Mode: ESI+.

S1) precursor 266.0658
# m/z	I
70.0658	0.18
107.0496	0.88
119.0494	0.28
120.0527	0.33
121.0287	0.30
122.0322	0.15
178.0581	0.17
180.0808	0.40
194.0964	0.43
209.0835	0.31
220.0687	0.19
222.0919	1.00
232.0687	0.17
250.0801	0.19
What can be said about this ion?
Low-mass fragments fit 107.0496 C7H7O+. RT = 10.3 min

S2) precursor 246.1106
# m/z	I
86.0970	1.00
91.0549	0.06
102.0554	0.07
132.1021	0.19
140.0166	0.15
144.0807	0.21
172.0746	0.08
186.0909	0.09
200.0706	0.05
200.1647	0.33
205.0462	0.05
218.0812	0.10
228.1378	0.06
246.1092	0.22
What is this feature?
Low-mass fragments fit 144.0807 C10H10N+, 132.1021 C6H14NO2+, 102.0554 C4H8NO2+, 91.0549 C7H7+, 86.0970 C5H12N+. RT = 10.5 min

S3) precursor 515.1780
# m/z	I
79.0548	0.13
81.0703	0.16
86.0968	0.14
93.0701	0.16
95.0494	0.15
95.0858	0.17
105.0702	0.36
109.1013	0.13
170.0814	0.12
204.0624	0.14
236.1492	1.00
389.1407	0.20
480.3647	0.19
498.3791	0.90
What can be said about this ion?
Low-mass fragments fit 170.0814 C8H12NO3+, 109.1013 C8H13+, 105.0702 C8H9+, 95.0858 C7H11+, 95.0494 C6H7O+, 93.0701 C7H9+, 86.0968 C5H12N+, 81.0703 C6H9+, 79.0548 C6H7+. RT = 10.9 min

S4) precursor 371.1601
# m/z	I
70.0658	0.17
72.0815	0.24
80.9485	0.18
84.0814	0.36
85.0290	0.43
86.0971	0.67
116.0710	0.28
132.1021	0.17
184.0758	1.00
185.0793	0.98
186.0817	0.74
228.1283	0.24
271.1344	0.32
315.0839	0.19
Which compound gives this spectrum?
Possibly a dimer of the ion at 186.0817. Low-mass fragments fit 132.1021 C6H14NO2+, 116.0710 C5H10NO2+, 86.0971 C5H12N+, 85.0290 C4H5O2+, 84.0814 C5H10N+, 70.0658 C4H8N+. RT = 9.9 min

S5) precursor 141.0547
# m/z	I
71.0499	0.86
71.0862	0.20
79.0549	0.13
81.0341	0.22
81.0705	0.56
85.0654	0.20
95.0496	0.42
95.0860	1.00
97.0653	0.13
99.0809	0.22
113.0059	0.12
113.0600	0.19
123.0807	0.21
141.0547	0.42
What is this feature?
Likely formula C7H8O3 ([M+H]+, ion C7H9O3+). Confidence 0.76. RT = 10.0 min.
Peaks:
  141.0547: C7H9O3+ (precursor)
  113.0600: C6H9O2+ (loss of CO)
  97.0653: C6H9O+ (loss of CO2)
  95.0496: C6H7O+ (loss of CH2O2)
  85.0654: C5H9O+ (loss of C2O2)
  81.0341: C5H5O+ (loss of C2H4O2)
  79.0549: C6H7+ (loss of CH2O3)
  71.0499: C4H7O+ (loss of C3H2O2)

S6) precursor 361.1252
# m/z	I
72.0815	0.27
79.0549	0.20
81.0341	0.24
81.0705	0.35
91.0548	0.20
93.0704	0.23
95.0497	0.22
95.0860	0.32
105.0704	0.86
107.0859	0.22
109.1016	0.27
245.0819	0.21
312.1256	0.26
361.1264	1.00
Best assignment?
Low-mass fragments fit 109.1016 C8H13+, 107.0859 C8H11+, 105.0704 C8H9+, 95.0860 C7H11+, 95.0497 C6H7O+, 93.0704 C7H9+, 91.0548 C7H7+, 81.0705 C6H9+, 81.0341 C5H5O+, 79.0549 C6H7+. RT = 10.3 min

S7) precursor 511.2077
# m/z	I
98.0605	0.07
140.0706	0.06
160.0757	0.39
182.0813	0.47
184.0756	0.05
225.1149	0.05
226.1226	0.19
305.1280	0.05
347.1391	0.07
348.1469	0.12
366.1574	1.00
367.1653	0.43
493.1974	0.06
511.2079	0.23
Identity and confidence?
Best ion formula, uncertain: C27H31N2O8+. Confidence 0.57. RT = 10.7 min.
Peaks:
  511.2079: C27H31N2O8+ (precursor)
  493.1974: C27H29N2O7+ (loss of H2O)
  367.1653: C21H23N2O4+ (loss of C6H8O4)
  366.1574: C21H22N2O4+•
  348.1469: C21H20N2O3+•
  347.1391: C21H19N2O3+ (loss of C6H12O5)
  226.1226: C15H16NO+
  184.0756: C12H10NO+
  182.0813: C9H12NO3+
  160.0757: C10H10NO+
  140.0706: C7H10NO2+
  98.0605: C5H8NO+

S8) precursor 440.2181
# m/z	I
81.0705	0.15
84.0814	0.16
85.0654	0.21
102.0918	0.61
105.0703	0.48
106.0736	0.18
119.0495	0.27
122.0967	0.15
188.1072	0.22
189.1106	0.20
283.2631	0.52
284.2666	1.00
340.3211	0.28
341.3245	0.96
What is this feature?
Low-mass fragments fit 122.0967 C8H12N+, 105.0703 C8H9+, 102.0918 C5H12NO+, 85.0654 C5H9O+, 84.0814 C5H10N+, 81.0705 C6H9+. RT = 11.0 min

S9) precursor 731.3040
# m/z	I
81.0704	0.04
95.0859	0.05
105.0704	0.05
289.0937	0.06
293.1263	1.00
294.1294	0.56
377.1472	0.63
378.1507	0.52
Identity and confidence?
Low-mass fragments fit 105.0704 C8H9+, 95.0859 C7H11+. RT = 10.6 min

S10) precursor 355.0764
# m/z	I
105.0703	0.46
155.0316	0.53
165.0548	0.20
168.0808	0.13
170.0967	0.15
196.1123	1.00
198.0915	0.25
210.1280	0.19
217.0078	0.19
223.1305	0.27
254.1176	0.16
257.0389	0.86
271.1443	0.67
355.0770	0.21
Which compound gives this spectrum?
Low-mass fragments fit 170.0967 C12H12N+, 105.0703 C8H9+. RT = 10.8 min

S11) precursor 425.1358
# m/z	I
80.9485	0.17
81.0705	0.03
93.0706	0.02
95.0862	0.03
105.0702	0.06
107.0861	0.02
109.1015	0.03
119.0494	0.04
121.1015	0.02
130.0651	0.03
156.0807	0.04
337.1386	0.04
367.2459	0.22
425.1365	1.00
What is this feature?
Ion formula C22H26KO6+; adduct and structure open. Another ion of the same compound would help confirm this. RT = 10.7 min

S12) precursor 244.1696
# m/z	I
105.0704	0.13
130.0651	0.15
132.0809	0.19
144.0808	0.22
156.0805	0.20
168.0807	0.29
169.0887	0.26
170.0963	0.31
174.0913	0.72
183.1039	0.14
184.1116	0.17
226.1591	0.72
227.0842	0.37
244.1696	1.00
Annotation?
Likely formula C16H21NO ([M+H]+, ion C16H22NO+). Confidence 0.81. RT = 11.3 min.
Peaks:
  244.1696: C16H22NO+ (precursor)
  226.1591: C16H20N+ (loss of H2O)
  184.1116: C13H14N+ (loss of C3H8O)
  183.1039: C13H13N+•
  174.0913: C11H12NO+ (loss of C5H10)
  170.0963: C12H12N+ (loss of C4H10O)
  169.0887: C12H11N+•
  156.0805: C11H10N+ (loss of C5H12O)
  144.0808: C10H10N+ (loss of C6H12O)
  132.0809: C9H10N+ (loss of C7H12O)
  130.0651: C9H8N+ (loss of C7H14O)
  105.0704: C8H9+ (loss of C8H13NO)

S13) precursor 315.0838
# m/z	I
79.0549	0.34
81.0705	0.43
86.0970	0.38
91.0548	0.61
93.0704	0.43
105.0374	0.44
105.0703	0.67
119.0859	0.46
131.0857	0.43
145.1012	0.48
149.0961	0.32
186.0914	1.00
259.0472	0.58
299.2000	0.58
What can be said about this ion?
Low-mass fragments fit 149.0961 C10H13O+, 145.1012 C11H13+, 131.0857 C10H11+, 119.0859 C9H11+, 105.0703 C8H9+, 93.0704 C7H9+, 91.0548 C7H7+, 86.0970 C5H12N+, 81.0705 C6H9+, 79.0549 C6H7+. RT = 9.8 min

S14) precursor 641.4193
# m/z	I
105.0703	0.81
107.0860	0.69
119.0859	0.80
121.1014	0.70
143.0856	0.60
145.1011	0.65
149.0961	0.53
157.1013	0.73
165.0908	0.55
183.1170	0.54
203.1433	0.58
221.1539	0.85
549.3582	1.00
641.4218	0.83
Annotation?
Likely formula C42H56O5 ([M+H]+, ion C42H57O5+). A better scan would help confirm this. Confidence 0.72. RT = 11.0 min.
Peaks:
  641.4218: C42H57O5+ (precursor)
  549.3582: C35H49O5+ (loss of C7H8)
  221.1539: C14H21O2+
  203.1433: C14H19O+
  183.1170: C14H15+
  165.0908: C10H13O2+
  157.1013: C12H13+
  149.0961: C10H13O+
  145.1011: C11H13+
  143.0856: C11H11+
  121.1014: C9H13+
  119.0859: C9H11+
  107.0860: C8H11+
  105.0703: C8H9+
Chance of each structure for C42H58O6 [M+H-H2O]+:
  Fucoxanthin, CC(=O)OC1CC(C)(C)C(=C=CC(C)=CC=CC(C)=CC=CC=C(C)C=CC=C(C)C(=O)CC23OC2(C)CC(O)CC3(C)C)C(C)(O)C1 18%
  other 82%

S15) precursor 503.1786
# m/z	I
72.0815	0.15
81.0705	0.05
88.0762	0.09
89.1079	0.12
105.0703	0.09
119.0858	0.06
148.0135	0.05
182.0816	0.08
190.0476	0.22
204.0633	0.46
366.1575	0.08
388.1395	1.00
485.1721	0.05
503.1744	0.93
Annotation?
Low-mass fragments fit 119.0858 C9H11+, 105.0703 C8H9+, 89.1079 C4H13N2+, 88.0762 C4H10NO+, 81.0705 C6H9+. Formula candidates: C26H28N2NaO7+ (score 0.21, explains 90%); C23H32KN2O8+ (score 0.08, explains 87%). RT = 11.2 min

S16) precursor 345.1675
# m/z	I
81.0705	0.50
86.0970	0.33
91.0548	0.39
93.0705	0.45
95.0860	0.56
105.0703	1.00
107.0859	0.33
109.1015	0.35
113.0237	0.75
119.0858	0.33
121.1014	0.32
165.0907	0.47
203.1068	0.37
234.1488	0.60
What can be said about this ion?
Low-mass fragments fit 121.1014 C9H13+, 119.0858 C9H11+, 113.0237 C5H5O3+, 109.1015 C8H13+, 107.0859 C8H11+, 105.0703 C8H9+, 95.0860 C7H11+, 93.0705 C7H9+, 91.0548 C7H7+, 86.0970 C5H12N+, 81.0705 C6H9+. RT = 11.3 min

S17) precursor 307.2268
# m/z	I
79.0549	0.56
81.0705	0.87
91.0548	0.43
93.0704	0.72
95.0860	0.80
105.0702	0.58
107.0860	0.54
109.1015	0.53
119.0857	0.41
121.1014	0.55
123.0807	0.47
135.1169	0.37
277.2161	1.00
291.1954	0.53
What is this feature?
A weak lead: MG 16:3, C19H32O4, [M+H-H2O]+. Confidence 0.56. RT = 10.4 min.
Peaks:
  291.1954: C18H27O3+ (loss of CH4)
  277.2161: C18H29O2+ (loss of CH2O)
  135.1169: C10H15+ (loss of C9H16O3)
  123.0807: C8H11O+ (loss of C11H20O2)
  121.1014: C9H13+ (loss of C10H18O3)
  119.0857: C9H11+ (loss of C10H20O3)
  109.1015: C8H13+ (loss of C11H18O3)
  107.0860: C8H11+
  105.0702: C8H9+
  95.0860: C7H11+
  93.0704: C7H9+
  91.0548: C7H7+
  81.0705: C6H9+
  79.0549: C6H7+

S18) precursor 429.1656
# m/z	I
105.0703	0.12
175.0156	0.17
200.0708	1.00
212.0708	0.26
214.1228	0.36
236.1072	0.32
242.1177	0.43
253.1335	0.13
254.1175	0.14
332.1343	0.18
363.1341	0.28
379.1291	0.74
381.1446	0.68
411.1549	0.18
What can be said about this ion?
Likely formula C22H24N2O7 ([M+H]+, ion C22H25N2O7+). Confidence 0.78. RT = 11.1 min.
Peaks:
  381.1446: C21H21N2O5+ (loss of CH4O2)
  379.1291: C21H19N2O5+ (loss of CH6O2)
  363.1341: C21H19N2O4+ (loss of CH6O3)
  254.1175: C16H16NO2+ (loss of C6H9NO5)
  253.1335: C16H17N2O+ (loss of C6H8O6)
  242.1177: C15H16NO2+ (loss of C7H9NO5)
  236.1072: C16H14NO+ (loss of C6H11NO6)
  214.1228: C14H16NO+
  212.0708: C13H10NO2+
  200.0708: C12H10NO2+
  105.0703: C8H9+

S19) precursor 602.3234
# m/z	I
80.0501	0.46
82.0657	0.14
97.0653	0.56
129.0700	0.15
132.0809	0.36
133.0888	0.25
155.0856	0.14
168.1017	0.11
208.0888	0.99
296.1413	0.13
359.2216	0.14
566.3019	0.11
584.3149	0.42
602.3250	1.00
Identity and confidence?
Mass differences fit H2O to 584.3149. Low-mass fragments fit 155.0856 C12H11+, 132.0809 C9H10N+, 129.0700 C10H9+, 97.0653 C6H9O+, 82.0657 C5H8N+, 80.0501 C5H6N+. Formula candidates: C35H44N3O6+ (score 0.19, explains 93%). RT = 10.1 min

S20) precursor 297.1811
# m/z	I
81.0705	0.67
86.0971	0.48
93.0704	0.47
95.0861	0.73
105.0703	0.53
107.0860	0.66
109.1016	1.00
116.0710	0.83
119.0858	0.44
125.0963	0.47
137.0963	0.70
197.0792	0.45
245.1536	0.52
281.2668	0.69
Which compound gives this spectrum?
Best ion formula, uncertain: C15H25N2O4+. The call may need more than this one scan. Confidence 0.66. RT = 9.9 min.
Peaks:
  137.0963: C9H13O+ (loss of C6H12N2O3)
  125.0963: C8H13O+ (loss of C7H12N2O3)
  119.0858: C9H11+ (loss of C6H14N2O4)
  116.0710: C5H10NO2+ (loss of C10H15NO2)
  109.1016: C8H13+ (loss of C7H12N2O4)
  107.0860: C8H11+ (loss of C7H14N2O4)
  105.0703: C8H9+ (loss of C7H16N2O4)
  95.0861: C7H11+
  93.0704: C7H9+
  86.0971: C5H12N+
  81.0705: C6H9+

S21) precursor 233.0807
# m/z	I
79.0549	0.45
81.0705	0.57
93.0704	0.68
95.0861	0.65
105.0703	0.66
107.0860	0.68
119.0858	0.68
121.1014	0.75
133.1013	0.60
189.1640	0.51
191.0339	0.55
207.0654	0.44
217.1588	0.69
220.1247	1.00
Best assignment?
Best ion formula, uncertain: C13H13O4+. Confidence 0.86. RT = 11.2 min.
Peaks:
  207.0654: C11H11O4+ (loss of C2H2)
  191.0339: C10H7O4+ (loss of C3H6)
  133.1013: C10H13+ (loss of C3O4)
  119.0858: C9H11+ (loss of C4H2O4)
  105.0703: C8H9+ (loss of C5H4O4)
  93.0704: C7H9+ (loss of C6H4O4)
  81.0705: C6H9+ (loss of C7H4O4)
  79.0549: C6H7+ (loss of C7H6O4)
Chance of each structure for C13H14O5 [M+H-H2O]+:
  Citrinin, CC1=C2C(=COC(C)C2C)C(=O)C(C(=O)O)=C1O 26%
  other 74%

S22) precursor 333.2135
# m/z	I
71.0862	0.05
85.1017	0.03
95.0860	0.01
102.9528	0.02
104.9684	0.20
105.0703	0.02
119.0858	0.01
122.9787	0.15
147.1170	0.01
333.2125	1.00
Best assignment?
Low-mass fragments fit 105.0703 C8H9+, 85.1017 C6H13+. RT = 11.3 min

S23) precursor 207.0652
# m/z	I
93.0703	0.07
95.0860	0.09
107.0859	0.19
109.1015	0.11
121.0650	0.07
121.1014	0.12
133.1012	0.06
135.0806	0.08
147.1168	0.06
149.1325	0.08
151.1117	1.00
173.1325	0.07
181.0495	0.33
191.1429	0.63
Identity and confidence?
Ion formula C11H11O4+; adduct and structure open. Some main peaks are unassigned, so the spectrum may be mixed. RT = 9.9 min

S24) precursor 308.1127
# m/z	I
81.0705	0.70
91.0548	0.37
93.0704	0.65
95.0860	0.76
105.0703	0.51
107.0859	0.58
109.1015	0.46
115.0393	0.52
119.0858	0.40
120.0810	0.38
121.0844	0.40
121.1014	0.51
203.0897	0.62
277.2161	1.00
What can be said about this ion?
Low-mass fragments fit 121.1014 C9H13+, 120.0810 C8H10N+, 119.0858 C9H11+, 115.0393 C5H7O3+, 109.1015 C8H13+, 107.0859 C8H11+, 105.0703 C8H9+, 95.0860 C7H11+, 93.0704 C7H9+, 91.0548 C7H7+, 81.0705 C6H9+. RT = 10.9 min

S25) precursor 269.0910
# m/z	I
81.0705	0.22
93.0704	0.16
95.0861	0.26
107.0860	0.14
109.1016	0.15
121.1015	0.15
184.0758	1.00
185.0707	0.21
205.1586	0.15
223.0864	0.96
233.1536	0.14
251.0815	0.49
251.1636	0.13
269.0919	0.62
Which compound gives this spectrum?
Mass differences fit H2O to 251.0815, CH2O2 to 223.0864. Low-mass fragments fit 121.1015 C9H13+, 107.0860 C8H11+, 95.0861 C7H11+, 93.0704 C7H9+, 81.0705 C6H9+. RT = 10.3 min

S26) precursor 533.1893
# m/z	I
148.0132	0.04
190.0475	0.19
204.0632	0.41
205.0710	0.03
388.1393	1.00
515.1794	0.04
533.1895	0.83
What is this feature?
Formula candidates: C27H30N2NaO8+ (score 0.74, explains 100%). If right, neutral C27H30N2O8, [M+Na]+. If C27H30N2NaO8+: peaks explained: 388.1393 C20H22NO7+, 204.0632 C9H11NNaO3+, 190.0475 C8H9NNaO3+. RT = 10.7 min

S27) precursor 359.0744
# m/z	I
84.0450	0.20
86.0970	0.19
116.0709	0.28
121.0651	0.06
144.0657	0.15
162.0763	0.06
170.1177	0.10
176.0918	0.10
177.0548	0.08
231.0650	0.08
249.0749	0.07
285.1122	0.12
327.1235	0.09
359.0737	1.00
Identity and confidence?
Low-mass fragments fit 162.0763 C6H12NO4+, 144.0657 C6H10NO3+, 121.0651 C8H9O+, 116.0709 C5H10NO2+, 86.0970 C5H12N+, 84.0450 C4H6NO+. RT = 9.9 min

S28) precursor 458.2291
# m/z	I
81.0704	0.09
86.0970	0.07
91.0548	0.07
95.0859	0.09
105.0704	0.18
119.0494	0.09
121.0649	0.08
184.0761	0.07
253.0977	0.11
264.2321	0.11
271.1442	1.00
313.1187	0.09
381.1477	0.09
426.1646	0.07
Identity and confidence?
Low-mass fragments fit 121.0649 C8H9O+, 105.0704 C8H9+, 95.0859 C7H11+, 91.0548 C7H7+, 86.0970 C5H12N+, 81.0704 C6H9+. Formula candidates: C24H32N3O6+ (score 0.09, explains 82%). RT = 10.9 min

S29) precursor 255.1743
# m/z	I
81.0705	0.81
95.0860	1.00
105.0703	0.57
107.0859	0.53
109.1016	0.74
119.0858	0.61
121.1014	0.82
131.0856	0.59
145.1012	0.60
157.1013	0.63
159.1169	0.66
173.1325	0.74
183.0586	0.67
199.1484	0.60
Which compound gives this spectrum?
Low-mass fragments fit 173.1325 C13H17+, 159.1169 C12H15+, 157.1013 C12H13+, 145.1012 C11H13+, 131.0856 C10H11+, 121.1014 C9H13+, 119.0858 C9H11+, 109.1016 C8H13+, 107.0859 C8H11+, 105.0703 C8H9+, 95.0860 C7H11+, 81.0705 C6H9+. RT = 11.1 min

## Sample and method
Source given for the study: Streptomyces
MS platform: Q Exactive
Extract: methanol
Title: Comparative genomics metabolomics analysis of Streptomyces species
